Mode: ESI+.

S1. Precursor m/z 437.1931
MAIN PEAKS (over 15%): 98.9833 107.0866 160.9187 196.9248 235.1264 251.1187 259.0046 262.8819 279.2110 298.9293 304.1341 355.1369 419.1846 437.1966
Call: Best ion formula, uncertain: C24H30NaO6+. Another ion of the same compound would help confirm this. Retention 347 s.

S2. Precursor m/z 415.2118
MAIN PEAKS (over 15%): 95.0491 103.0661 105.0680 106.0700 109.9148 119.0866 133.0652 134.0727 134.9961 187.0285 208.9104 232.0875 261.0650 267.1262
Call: Best ion formula, uncertain: C24H31O6+. This scan alone may not settle the call. Much of the strong signal is not assigned to this ion. Retention 348 s.

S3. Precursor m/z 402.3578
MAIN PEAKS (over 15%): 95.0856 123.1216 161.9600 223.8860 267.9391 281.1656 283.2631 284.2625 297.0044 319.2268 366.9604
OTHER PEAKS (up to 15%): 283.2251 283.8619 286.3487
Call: Best ion formula, uncertain: C23H48NO4+. This scan alone may not settle the call. Much of the strong signal is not assigned to this ion. Retention 353 s.

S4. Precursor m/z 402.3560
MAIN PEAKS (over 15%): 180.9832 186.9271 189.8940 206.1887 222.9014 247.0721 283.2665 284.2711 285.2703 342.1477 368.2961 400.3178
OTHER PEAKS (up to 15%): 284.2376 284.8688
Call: Best ion formula, uncertain: C23H48NO4+. This scan alone may not settle the call. Retention 355 s.

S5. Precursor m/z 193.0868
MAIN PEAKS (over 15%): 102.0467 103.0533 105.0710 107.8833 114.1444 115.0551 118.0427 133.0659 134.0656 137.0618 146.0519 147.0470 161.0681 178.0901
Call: Best ion formula, uncertain: C11H13O3+. Confidence 0.87. Retention 362 s.
Annotated peaks: 103.0533 = C8H7+; 105.0710 = C8H9+; 115.0551 = C9H7+; 133.0659 = C9H9O+; 137.0618 = C8H9O2+

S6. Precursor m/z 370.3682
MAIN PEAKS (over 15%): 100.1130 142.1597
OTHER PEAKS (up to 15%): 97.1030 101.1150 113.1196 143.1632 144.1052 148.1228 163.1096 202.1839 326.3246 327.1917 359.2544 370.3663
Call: Best ion formula, uncertain: C23H48NO2+. This scan alone may not settle the call. Confidence 0.82. Retention 366 s.
Annotated peaks: 97.1030 = C7H13+; 100.1130 = C6H14N+; 142.1597 = C9H20N+; 370.3663 = C23H48NO2+ (precursor)

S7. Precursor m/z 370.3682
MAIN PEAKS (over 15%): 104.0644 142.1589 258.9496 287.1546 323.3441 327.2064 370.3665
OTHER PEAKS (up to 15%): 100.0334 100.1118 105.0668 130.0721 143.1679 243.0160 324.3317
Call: Best ion formula, uncertain: C23H48NO2+. Much of the strong signal is not assigned to this ion. Retention 369 s.

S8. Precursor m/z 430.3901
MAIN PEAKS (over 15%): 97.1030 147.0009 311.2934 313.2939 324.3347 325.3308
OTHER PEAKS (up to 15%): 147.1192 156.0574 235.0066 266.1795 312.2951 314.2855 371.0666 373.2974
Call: Best ion formula, uncertain: C25H52NO4+. This scan alone may not settle the call. Retention 378 s.

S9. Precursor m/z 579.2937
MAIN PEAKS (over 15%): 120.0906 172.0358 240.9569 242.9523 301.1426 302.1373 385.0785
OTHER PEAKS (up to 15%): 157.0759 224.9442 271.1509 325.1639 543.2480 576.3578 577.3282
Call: Best ion formula, uncertain: C32H44NaO8+. This scan alone may not settle the call. Confidence 0.87. Retention 379 s.

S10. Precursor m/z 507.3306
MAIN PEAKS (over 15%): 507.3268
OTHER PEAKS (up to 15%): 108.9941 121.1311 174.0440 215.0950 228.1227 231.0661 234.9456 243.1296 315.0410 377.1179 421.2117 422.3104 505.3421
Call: Best ion formula, uncertain: C29H47O7+. This scan alone may not settle the call. Retention 380 s.

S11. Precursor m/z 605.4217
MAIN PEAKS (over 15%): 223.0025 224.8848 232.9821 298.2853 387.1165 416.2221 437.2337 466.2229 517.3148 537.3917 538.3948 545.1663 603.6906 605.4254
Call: Best ion formula, uncertain: C30H62NaO10+. Another ion of the same compound would help confirm this. Much of the strong signal is not assigned to this ion. Retention 383 s.

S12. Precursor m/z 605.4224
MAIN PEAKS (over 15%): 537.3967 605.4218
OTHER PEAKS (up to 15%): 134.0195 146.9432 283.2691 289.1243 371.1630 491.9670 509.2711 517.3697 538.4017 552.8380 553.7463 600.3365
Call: Best ion formula, uncertain: C30H62NaO10+. Another ion of the same compound would help confirm this. Retention 389 s.

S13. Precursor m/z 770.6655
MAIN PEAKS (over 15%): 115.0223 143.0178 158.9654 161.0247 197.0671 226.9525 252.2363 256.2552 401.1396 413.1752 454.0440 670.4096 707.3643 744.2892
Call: Best ion formula, uncertain: C49H88NO5+. This scan alone may not settle the call. Much of the strong signal is not assigned to this ion. Retention 422 s.

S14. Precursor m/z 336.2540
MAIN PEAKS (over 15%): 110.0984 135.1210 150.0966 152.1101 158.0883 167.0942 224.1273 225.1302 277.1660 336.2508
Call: Best ion formula, uncertain: C20H34NO3+. Retention 426 s.

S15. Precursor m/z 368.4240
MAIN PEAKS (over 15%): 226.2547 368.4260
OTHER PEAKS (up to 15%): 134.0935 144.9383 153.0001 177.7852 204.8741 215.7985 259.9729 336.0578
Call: Best ion formula, uncertain: C25H54N+. Retention 456 s.

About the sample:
MS platform: maXis
Run type: standard
Method: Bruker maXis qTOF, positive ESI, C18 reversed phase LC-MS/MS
Material: natural product library compound MLS001048998
Study: NIH Natural Products Library
Accession: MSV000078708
